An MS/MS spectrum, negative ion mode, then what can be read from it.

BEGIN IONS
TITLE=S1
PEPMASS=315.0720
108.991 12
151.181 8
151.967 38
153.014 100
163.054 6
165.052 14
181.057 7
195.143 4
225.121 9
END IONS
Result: Best ion formula, uncertain: C13H15O9-. Much of the strong signal is not assigned to this ion.

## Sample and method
Mass spectrometer: LTQ-FT
